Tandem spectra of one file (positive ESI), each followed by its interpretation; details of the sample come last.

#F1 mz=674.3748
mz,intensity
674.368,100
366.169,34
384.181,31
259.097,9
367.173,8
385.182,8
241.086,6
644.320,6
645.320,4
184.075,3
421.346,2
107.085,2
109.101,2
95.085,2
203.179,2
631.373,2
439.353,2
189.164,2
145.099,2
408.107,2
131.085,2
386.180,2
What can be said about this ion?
Small ions: 109.101 C8H13+, 95.085 C7H11+. Ranked ion formulas (unconfirmed): C40H52NO8+ (86% of fragment height). Elutes at 548 s.

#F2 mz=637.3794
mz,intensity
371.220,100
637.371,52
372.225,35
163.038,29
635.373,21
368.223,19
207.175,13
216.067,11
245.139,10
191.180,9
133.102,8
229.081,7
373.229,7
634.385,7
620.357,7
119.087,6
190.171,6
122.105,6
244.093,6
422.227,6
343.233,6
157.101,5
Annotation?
Small ions: 157.101 C12H13+. Elutes at 549 s.

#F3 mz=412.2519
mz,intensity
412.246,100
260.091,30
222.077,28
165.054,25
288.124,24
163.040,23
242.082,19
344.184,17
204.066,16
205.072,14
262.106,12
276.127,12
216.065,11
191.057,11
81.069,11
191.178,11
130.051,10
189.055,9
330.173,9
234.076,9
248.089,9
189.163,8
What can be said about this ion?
C25H34NO4+; most likely C25H33NO4 as [M+H]+. No structure assigned. Class: Isoindoles and derivatives. Elutes at 552 s.
Annotated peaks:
412.246 C25H34NO4+ precursor
344.184 C20H26NO4+ loss of C5H8
288.124 C16H18NO4+ loss of C9H16
262.106 C14H16NO4+ loss of C11H18
260.091 C14H14NO4+ loss of C11H20
242.082 C14H12NO3+ loss of C11H22O
234.076 C12H12NO4+ loss of C13H22
222.077 C11H12NO4+ loss of C14H22
216.065 C12H10NO3+ loss of C13H24O
205.072 C11H11NO3+•
204.066 C11H10NO3+
191.178 C14H23+
191.057 C10H9NO3+•
189.163 C14H21+
189.055 C11H9O3+
165.054 C9H9O3+
81.069 C6H9+

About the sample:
Species: Stachybotrys
Mass spectrometer: Xevo G2 Q-Tof
Dataset: Stachybotrys at
Keywords: spirolactans
